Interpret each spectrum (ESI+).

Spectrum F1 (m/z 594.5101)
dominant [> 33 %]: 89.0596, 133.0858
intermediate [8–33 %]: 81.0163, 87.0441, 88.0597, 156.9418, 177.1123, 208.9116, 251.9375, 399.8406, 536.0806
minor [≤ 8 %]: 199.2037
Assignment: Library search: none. No formula scored well. By mass alone: 89.0596 C4H9O2+, 87.0441 C4H7O2+. Commonly read as 89.0596 (polyethylene glycol unit), though other structures fit. Retention time: 474 s. Energy setting: 35.

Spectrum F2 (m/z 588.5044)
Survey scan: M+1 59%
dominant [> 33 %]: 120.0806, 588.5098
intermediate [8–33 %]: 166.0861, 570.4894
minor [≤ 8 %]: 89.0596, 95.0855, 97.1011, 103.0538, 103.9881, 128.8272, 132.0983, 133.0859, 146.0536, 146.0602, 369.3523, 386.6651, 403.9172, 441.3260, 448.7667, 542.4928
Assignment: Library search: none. No formula scored well. By mass alone: 120.0806 C8H10N+, 95.0855 C7H11+, 89.0596 C4H9O2+. Commonly read as 120.0806 (phenylalanine immonium), though other structures fit. Retention time: 474 s. Energy setting: 35.

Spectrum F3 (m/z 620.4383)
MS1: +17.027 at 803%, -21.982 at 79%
dominant [> 33 %]: 620.4427
intermediate [8–33 %]: 89.0596, 133.0858, 227.2008, 233.1899, 239.1490, 277.2164, 603.4117
minor [≤ 8 %]: 94.9836, 129.1211, 147.0810, 177.1115, 235.1174, 431.0675, 491.2845
Assignment: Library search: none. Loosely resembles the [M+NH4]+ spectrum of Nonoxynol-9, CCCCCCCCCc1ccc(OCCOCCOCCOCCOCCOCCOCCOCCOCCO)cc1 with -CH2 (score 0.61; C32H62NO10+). No formula scored well. Mass differences fit NH3 to 603.4117. By mass alone: 89.0596 C4H9O2+. Commonly read as 89.0596 (polyethylene glycol unit), though other structures fit. Retention time: 475 s. Energy setting: 35.

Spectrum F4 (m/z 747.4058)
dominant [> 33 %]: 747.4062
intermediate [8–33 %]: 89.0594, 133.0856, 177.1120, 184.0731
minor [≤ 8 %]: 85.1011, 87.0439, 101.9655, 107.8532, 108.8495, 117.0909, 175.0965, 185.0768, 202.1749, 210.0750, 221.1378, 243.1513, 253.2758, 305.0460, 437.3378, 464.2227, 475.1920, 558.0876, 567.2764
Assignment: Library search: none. No formula scored well. By mass alone: 117.0909 C6H13O2+, 89.0594 C4H9O2+, 87.0439 C4H7O2+, 85.1011 C6H13+. Commonly read as 89.0594 (polyethylene glycol unit), though other structures fit. The spectrum may be mixed. Retention time: 477 s. Energy setting: 35.

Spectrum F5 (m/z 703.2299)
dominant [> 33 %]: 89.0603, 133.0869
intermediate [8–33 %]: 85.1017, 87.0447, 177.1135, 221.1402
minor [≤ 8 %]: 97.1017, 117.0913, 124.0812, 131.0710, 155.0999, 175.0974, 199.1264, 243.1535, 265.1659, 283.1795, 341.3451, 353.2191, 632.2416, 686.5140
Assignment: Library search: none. No formula scored well. By mass alone: 117.0913 C6H13O2+, 97.1017 C7H13+, 89.0603 C4H9O2+, 85.1017 C6H13+. Commonly read as 89.0603 (polyethylene glycol unit), though other structures fit. The spectrum may be mixed. Retention time: 478 s. Energy setting: 35.

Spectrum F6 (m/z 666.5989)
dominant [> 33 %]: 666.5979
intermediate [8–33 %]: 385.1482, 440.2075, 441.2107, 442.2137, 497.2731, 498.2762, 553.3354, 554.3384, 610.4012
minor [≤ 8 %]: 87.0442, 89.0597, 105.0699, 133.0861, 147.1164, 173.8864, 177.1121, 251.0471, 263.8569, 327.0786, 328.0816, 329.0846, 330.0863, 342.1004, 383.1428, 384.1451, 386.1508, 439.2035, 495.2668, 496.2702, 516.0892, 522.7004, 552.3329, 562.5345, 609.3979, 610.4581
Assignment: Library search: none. No formula scored well. By mass alone: 105.0699 C8H9+, 89.0597 C4H9O2+. The spectrum may be mixed. Retention time: 479 s. Energy setting: 35.

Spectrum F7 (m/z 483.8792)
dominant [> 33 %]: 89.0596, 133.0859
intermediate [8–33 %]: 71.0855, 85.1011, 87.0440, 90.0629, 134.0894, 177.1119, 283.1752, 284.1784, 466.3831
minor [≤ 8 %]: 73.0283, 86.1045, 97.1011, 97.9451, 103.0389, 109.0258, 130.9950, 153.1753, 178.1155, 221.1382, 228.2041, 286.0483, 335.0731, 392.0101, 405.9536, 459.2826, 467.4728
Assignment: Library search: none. No formula scored well. By mass alone: 103.0389 C4H7O3+, 89.0596 C4H9O2+, 87.0440 C4H7O2+, 85.1011 C6H13+, 73.0283 C3H5O2+, 71.0855 C5H11+. Commonly read as 89.0596 (polyethylene glycol unit), though other structures fit. The spectrum may be mixed. Retention time: 479 s. Energy setting: 35.

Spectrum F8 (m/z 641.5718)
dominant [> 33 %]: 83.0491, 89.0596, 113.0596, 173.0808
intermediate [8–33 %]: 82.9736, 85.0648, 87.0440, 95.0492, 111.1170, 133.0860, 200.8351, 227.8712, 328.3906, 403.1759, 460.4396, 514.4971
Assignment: Best ion formula, uncertain: C39H77O6+. Confidence 0.80. The spectrum may be mixed. Retention time: 479 s. Energy setting: 35.
Fragment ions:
173.0808: C8H13O4+
113.0596: C6H9O2+
111.1170: C8H15+
95.0492: C6H7O+
87.0440: C4H7O2+
85.0648: C5H9O+
83.0491: C5H7O+

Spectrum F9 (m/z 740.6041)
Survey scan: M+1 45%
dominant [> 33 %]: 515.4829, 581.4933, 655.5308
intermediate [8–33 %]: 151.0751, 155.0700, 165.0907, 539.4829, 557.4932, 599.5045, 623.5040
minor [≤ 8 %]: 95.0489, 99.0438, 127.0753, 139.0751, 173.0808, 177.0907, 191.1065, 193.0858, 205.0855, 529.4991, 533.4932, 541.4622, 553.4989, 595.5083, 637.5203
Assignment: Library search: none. No formula scored well. By mass alone: 155.0700 C8H11O3+, 99.0438 C5H7O2+. Retention time: 479 s. Energy setting: 35.

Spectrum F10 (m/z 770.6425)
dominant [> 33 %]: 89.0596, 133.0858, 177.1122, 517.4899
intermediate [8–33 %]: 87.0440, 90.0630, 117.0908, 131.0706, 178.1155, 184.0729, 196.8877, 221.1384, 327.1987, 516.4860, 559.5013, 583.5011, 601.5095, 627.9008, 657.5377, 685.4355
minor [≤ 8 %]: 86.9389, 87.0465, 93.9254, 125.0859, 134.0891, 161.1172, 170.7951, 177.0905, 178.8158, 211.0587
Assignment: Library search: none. No formula scored well. By mass alone: 161.1172 C8H17O3+, 131.0706 C6H11O3+, 117.0908 C6H13O2+, 89.0596 C4H9O2+, 87.0440 C4H7O2+. Commonly read as 89.0596 (polyethylene glycol unit), though other structures fit. The spectrum may be mixed. Retention time: 480 s. Energy setting: 35.

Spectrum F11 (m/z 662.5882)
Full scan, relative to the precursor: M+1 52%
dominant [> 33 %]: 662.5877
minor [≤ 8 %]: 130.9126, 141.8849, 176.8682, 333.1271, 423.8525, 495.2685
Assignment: Reads as inorganic or metal-containing ion. Confidence 0.65. Retention time: 481 s. Energy setting: 35.

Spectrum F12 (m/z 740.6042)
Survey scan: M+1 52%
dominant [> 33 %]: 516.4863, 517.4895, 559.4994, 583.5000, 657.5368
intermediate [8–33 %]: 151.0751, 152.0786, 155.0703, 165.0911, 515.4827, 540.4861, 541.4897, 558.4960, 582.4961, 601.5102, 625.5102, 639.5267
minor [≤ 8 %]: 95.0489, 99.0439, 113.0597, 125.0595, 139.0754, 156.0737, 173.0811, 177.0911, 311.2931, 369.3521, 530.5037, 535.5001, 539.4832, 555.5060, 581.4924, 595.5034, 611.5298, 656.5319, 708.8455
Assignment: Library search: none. No formula scored well. By mass alone: 165.0911 C10H13O2+, 155.0703 C8H11O3+, 99.0439 C5H7O2+, 95.0489 C6H7O+. Retention time: 481 s. Energy setting: 35.

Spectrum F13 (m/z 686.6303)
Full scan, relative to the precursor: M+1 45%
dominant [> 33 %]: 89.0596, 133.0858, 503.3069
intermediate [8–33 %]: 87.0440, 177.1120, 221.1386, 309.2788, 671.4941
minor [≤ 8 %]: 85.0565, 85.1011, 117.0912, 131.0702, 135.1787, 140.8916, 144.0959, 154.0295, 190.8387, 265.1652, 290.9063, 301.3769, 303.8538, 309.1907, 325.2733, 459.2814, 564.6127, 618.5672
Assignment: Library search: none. No formula scored well. By mass alone: 131.0702 C6H11O3+, 117.0912 C6H13O2+, 89.0596 C4H9O2+, 87.0440 C4H7O2+, 85.1011 C6H13+. Commonly read as 89.0596 (polyethylene glycol unit), though other structures fit. Retention time: 482 s. Energy setting: 35.

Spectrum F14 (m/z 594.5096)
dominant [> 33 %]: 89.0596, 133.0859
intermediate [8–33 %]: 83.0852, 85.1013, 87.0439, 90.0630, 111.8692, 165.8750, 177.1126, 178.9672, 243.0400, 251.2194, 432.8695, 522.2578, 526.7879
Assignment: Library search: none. No formula scored well. By mass alone: 89.0596 C4H9O2+, 87.0439 C4H7O2+, 85.1013 C6H13+, 83.0852 C6H11+. Commonly read as 89.0596 (polyethylene glycol unit), though other structures fit. The spectrum may be mixed. Retention time: 482 s. Energy setting: 35.

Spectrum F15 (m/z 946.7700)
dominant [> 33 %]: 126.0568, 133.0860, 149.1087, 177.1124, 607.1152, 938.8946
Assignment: Best ion formula, uncertain: C57H104NO9+. A better scan would help confirm this. Some main peaks are unassigned, so the spectrum may be mixed. Retention time: 483 s. Energy setting: 35.

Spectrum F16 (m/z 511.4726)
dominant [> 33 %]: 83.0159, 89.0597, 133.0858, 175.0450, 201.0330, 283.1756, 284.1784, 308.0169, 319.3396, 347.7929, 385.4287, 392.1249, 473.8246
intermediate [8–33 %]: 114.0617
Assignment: Best ion formula, uncertain: C32H63O4+. Retention time: 483 s. Energy setting: 35.

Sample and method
Organism: Homo sapiens
MS platform: Obitrap ID-X Tribrid
Time: 834 days post-mortem
Clinical group: deceased body donor
Method: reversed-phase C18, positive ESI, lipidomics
Decomposition stage: Skeletonised
Material: tibial bone
Project: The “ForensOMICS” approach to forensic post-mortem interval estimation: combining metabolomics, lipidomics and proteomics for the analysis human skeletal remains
